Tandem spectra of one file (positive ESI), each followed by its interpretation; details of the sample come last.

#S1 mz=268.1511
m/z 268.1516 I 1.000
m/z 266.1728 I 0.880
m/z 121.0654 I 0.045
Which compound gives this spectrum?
Ion formula C12H23NNaO4+; adduct and structure open. This ion alone may not settle the call. It comes off at 7.7 min.

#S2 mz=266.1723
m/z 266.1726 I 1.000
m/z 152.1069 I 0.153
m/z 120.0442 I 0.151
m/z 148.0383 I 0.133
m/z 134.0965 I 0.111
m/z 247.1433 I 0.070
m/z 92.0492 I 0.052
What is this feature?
Ion formula C13H25NNaO3+; adduct and structure open. This ion alone may not settle the call. It comes off at 7.8 min.

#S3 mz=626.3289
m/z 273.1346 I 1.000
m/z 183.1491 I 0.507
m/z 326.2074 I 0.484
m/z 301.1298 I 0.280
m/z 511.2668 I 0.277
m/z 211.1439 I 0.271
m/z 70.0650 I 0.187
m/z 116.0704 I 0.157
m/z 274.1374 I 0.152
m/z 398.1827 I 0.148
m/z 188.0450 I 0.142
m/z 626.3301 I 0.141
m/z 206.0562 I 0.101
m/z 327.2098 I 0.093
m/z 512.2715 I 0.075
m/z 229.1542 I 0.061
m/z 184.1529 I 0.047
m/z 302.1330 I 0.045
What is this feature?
C31H44N7O7+; most likely C31H43N7O7 as [M+H]+. No structure assigned. Confidence 0.75. It comes off at 7.9 min.
Assigned peaks: 626.3301 = C31H44N7O7+ precursor; 398.1827 = C20H24N5O4+; 229.1542 = C11H21N2O3+; 211.1439 = C11H19N2O2+; 206.0562 = C9H8N3O3+; 188.0450 = C9H6N3O2+; 183.1491 = C10H19N2O+; 116.0704 = C5H10NO2+; 70.0650 = C4H8N+

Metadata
Species: Burkholderia
MS platform: impact
Preparation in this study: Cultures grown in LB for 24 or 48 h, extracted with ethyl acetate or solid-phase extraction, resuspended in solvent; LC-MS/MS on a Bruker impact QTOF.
Medium: LB
Extract: ethyl acetate
Time: 48 h
Strain: Burkholderia cenocepacia K56-2
Title: Burkholderia trimethoprim LB
